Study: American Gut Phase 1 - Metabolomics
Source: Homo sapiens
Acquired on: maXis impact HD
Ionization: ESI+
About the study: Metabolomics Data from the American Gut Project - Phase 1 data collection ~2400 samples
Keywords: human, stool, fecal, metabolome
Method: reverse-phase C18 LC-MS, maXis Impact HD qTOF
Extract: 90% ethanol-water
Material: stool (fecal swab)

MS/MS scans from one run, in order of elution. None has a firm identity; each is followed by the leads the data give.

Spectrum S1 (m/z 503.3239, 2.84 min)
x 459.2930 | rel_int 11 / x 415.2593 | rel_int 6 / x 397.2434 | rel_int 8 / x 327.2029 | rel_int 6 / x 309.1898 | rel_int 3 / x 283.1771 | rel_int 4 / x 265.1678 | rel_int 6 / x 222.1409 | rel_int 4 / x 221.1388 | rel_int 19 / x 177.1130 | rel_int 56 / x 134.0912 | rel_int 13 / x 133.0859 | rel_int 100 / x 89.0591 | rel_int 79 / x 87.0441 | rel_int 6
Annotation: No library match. No confident formula. Low-mass fragments fit 133.0859 C6H13O3+, 89.0591 C4H9O2+, 87.0441 C4H7O2+.

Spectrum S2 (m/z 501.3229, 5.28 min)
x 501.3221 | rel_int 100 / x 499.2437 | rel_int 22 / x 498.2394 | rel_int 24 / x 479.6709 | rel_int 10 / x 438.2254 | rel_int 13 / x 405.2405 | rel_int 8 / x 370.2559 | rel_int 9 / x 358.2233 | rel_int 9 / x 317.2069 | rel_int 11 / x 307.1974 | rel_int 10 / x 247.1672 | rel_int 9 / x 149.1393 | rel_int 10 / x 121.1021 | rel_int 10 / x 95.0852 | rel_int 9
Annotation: Tentative composition C30H45O6+. This scan alone may not settle the call.

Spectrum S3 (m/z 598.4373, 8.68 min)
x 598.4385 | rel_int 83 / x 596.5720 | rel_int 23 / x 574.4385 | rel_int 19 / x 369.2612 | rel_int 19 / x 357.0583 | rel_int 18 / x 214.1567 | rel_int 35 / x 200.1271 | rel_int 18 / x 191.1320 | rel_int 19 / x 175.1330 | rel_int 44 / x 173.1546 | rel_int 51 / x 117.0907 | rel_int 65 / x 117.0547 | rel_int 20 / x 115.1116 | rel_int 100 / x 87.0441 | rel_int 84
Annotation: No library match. No confident formula. Low-mass fragments fit 117.0547 C5H9O3+, 87.0441 C4H7O2+.

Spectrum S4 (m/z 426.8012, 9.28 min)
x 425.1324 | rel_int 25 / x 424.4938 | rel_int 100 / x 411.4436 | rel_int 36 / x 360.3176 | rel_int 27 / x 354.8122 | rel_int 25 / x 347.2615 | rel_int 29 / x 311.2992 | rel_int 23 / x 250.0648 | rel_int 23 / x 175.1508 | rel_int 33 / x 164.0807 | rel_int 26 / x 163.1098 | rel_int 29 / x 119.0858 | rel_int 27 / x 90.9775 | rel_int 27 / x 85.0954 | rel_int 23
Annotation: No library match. No confident formula. Low-mass fragments fit 119.0858 C9H11+.
